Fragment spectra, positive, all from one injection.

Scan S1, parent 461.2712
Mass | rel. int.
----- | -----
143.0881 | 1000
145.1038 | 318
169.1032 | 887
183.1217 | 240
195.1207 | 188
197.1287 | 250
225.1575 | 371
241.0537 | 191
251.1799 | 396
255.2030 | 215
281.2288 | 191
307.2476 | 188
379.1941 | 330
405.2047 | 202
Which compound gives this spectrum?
Ion formula probably C27H41O4S+. Another ion of the same compound would help confirm this. (p = 0.67). Retention 4.8 min.

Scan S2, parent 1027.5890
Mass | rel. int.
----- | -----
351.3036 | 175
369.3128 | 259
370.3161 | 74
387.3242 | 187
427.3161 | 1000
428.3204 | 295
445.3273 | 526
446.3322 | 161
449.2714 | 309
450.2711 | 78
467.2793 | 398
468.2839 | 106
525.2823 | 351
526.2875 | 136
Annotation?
Ion formula probably C52H92NaO14S2+. Another ion of the same compound would help confirm this. (p = 0.79). Retention 5.0 min.

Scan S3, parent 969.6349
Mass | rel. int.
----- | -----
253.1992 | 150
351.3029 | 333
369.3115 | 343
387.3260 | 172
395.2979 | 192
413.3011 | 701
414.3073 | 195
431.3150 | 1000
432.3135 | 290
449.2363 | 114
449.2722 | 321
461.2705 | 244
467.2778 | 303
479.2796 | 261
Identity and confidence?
Ion formula probably C60H89O10+. Another ion of the same compound would help confirm this. (p = 0.54). Retention 5.0 min.

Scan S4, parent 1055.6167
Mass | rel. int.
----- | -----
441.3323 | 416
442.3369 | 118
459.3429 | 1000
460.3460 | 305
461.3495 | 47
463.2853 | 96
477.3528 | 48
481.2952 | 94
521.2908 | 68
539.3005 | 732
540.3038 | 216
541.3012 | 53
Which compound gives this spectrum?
Ion formula probably C54H96NaO14S2+. (p = 0.65). Retention 5.1 min.

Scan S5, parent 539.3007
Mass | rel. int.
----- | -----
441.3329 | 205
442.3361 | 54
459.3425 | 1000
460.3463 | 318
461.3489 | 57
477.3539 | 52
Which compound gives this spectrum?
Losses from the precursor: SO3 to 459.3425. Ion C27H48NaO7S+, likely [M+Na]+ of C27H48O7S; structure open. (p = 0.87). Retention 5.1 min.

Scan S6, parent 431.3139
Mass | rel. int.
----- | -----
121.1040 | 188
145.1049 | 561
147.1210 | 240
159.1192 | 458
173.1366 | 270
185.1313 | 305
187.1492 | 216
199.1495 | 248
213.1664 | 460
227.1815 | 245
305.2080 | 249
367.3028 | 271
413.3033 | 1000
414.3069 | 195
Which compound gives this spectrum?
Losses from the precursor: H2O to 413.3033. The ion is C27H43O4+. Some main peaks are unassigned, so the spectrum may be mixed. Retention 5.2 min.

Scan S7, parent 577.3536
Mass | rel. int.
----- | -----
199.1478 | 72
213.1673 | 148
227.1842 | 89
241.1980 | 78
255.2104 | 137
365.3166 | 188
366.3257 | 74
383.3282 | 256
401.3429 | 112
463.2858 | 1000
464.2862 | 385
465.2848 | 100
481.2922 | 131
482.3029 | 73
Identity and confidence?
Ion formula probably C28H54N2O8P+. Another ion of the same compound would help confirm this. (p = 0.80). Retention 5.3 min.

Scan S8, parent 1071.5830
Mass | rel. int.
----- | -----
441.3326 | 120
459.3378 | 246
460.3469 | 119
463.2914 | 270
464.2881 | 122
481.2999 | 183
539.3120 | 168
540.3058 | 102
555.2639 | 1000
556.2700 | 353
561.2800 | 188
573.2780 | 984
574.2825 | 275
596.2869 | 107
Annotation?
Ion formula probably C54H96KO14S2+. Another ion of the same compound would help confirm this. Some main peaks are unassigned, so the spectrum may be mixed. Retention 5.3 min.

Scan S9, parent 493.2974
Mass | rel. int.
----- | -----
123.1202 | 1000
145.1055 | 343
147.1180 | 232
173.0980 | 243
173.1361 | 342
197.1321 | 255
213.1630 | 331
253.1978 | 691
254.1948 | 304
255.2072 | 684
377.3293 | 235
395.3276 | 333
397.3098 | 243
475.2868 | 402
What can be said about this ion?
Losses from the precursor: H2O to 475.2868. Retention 5.4 min.

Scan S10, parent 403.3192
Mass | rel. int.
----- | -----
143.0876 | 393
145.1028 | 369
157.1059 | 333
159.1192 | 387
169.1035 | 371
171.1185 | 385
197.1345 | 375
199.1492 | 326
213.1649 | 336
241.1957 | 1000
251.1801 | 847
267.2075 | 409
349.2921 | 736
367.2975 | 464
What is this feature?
Losses from the precursor: 2 H2O to 367.2975. The ion is C26H43O3+. Another ion of the same compound would help confirm this. Some main peaks are unassigned, so the spectrum may be mixed. Retention 5.4 min.

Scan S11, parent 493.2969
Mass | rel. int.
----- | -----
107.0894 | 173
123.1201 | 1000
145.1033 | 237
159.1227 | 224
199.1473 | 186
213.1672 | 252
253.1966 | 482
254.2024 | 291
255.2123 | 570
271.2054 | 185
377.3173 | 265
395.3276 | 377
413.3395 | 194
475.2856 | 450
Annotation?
Losses from the precursor: H2O to 475.2856, SO3 to 413.3395. Ion formula probably C28H45O5S+. (p = 0.69). Retention 5.4 min.

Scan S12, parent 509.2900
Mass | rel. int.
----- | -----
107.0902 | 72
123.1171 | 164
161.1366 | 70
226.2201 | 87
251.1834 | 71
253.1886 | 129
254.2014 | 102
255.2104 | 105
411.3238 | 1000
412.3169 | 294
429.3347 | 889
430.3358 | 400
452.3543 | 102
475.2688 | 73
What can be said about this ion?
Losses from the precursor: SO3 to 429.3347. Ion C26H46NaO6S+, likely [M+Na]+ of C26H46O6S; structure open. (p = 0.78). Retention 5.6 min.

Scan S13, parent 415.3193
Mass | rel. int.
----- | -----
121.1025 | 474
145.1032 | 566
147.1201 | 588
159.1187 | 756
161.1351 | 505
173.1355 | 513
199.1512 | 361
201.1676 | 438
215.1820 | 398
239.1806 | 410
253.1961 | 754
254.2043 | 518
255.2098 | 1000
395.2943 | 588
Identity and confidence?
The ion is C27H43O3+. Some main peaks are unassigned, so the spectrum may be mixed. Retention 5.6 min.

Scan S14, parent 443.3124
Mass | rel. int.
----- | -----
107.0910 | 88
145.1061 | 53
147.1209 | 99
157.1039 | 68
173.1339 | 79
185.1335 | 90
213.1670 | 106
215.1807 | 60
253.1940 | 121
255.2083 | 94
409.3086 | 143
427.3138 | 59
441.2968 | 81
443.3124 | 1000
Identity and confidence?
Ion formula probably C28H43O4+. This scan alone may not settle the call. Retention 5.8 min.

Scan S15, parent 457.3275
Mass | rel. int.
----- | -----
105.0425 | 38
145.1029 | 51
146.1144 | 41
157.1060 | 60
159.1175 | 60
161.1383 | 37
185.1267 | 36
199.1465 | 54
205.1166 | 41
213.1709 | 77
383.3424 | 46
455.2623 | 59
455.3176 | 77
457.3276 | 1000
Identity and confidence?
The ion is C29H45O4+. This scan alone may not settle the call. Retention 5.9 min.

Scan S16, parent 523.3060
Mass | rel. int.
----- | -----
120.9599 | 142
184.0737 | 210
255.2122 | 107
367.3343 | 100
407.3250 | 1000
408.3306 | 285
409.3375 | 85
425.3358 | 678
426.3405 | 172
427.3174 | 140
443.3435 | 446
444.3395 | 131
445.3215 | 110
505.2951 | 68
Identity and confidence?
Ion C27H48NaO6S+, likely [M+Na]+ of C27H48O6S; structure open. Some main peaks are unassigned, so the spectrum may be mixed. Retention 6.0 min.

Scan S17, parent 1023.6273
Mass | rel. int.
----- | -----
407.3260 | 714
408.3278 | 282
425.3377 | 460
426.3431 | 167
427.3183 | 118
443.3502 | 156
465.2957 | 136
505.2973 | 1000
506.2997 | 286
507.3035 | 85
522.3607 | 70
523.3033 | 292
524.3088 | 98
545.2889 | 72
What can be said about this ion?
Ion C54H96NaO12S2+, likely [2M+Na]+ of C27H48O6S; structure open. Another ion of the same compound would help confirm this. (p = 0.84). Retention 6.1 min.

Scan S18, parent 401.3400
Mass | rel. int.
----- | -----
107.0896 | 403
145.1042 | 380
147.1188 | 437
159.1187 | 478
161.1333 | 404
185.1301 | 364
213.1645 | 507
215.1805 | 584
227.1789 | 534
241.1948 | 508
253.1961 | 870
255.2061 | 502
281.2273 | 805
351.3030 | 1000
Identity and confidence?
The ion is C27H45O2+. Some main peaks are unassigned, so the spectrum may be mixed. Retention 6.4 min.

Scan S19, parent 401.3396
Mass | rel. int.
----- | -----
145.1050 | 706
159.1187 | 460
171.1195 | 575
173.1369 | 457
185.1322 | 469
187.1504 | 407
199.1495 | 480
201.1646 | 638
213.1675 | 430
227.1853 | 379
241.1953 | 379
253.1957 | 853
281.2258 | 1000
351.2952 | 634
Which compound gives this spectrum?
The ion is C27H45O2+. Some main peaks are unassigned, so the spectrum may be mixed. Retention 6.5 min.

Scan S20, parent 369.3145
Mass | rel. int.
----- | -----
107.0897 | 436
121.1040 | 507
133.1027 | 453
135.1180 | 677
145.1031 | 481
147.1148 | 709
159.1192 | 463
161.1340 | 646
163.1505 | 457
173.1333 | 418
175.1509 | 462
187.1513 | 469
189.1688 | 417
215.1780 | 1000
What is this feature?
The ion is C26H41O+. This scan alone may not settle the call. Some main peaks are unassigned, so the spectrum may be mixed. Retention 6.5 min.

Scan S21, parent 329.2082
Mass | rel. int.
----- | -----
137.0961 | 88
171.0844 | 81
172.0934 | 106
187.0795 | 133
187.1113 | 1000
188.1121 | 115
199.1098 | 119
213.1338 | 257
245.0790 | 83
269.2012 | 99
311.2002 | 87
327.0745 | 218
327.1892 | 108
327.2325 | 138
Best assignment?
Ion C21H29O3+, likely [M+H]+ of C21H28O3; structure open. This scan alone may not settle the call. (p = 0.75). Retention 6.6 min.
Possible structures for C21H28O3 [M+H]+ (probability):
- 0.17 methyl 7-oxodehydroabietate, COC(=O)C1(C)CCCC2(C)c3ccc(C(C)C)cc3C(=O)CC12
- 0.07 COC(=O)C1(C)CCCC2(C)c3cc(O)c(C(C)C)cc3C=CC12
- 0.03 CCC1(C(=O)O)CCCC2(C)c3ccc(C(C)C)cc3C(=O)CC12
- 0.73 other

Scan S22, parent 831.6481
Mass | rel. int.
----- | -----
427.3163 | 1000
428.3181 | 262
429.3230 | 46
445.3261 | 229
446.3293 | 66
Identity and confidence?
Ion formula probably C52H88NaO6+. (p = 0.72). Retention 6.8 min.

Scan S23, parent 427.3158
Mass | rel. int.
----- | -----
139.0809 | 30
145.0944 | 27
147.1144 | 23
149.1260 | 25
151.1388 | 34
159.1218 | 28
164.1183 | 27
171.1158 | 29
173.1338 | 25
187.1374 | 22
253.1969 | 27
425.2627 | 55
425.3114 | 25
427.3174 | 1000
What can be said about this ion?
Ion formula probably C28H43O3+. This scan alone may not settle the call. Retention 6.8 min.

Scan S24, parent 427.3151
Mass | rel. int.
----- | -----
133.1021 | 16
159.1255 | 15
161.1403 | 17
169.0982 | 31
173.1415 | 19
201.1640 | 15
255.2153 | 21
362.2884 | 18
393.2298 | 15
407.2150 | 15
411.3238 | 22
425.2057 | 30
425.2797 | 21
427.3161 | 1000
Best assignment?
Ion formula probably C28H43O3+. This scan alone may not settle the call. Retention 6.8 min.

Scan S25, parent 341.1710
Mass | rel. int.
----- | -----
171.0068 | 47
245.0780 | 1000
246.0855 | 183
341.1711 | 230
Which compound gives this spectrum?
Ion C19H26NaO4+, likely [M+Na]+ of C19H26O4; structure open. (p = 0.75). Retention 6.9 min.
Possible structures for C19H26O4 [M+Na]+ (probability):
- 0.42 CCCCOC(=O)c1ccccc1C(=O)OC1(C)CCCCC1
- 0.11 CC(C)COC(=O)c1ccccc1C(=O)OC1(C)CCCCC1
- 0.07 CCCCOC(=O)c1ccccc1C(=O)OC(C)C1CCCC1
- 0.40 other

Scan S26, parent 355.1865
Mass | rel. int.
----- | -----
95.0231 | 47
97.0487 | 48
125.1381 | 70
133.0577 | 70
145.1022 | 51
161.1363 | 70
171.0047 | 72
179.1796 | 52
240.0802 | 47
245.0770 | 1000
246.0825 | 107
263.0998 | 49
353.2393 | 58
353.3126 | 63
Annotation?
Ion formula probably C20H28NaO4+. (p = 0.67). Retention 7.2 min.

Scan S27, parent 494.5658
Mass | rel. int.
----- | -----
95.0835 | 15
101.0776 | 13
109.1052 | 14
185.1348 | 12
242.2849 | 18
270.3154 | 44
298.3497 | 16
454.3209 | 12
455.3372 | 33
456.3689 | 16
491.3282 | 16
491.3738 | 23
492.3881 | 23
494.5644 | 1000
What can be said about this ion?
Ion formula probably C34H72N+. Retention 8.3 min.

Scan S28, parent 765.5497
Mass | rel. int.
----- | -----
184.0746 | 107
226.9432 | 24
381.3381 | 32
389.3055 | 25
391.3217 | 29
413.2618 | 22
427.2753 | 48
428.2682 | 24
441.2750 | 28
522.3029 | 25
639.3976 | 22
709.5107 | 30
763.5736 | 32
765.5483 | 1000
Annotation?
A weak lead: SM 38:6;O3, C43H77N2O7P, [M+H]+. This scan alone may not settle the call. (p = 0.68). Retention 8.4 min.

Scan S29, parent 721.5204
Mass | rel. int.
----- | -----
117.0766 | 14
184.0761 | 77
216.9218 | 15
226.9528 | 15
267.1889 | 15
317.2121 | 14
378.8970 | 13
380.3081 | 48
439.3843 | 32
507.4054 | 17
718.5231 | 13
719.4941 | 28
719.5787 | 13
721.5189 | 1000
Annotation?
Ion C41H74N2O6P+, likely [M+H]+ of C41H73N2O6P; structure open. This scan alone may not settle the call. (p = 0.73). Retention 8.4 min.

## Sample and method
Source given for the study: animalia
Instrument: maXis
Preparation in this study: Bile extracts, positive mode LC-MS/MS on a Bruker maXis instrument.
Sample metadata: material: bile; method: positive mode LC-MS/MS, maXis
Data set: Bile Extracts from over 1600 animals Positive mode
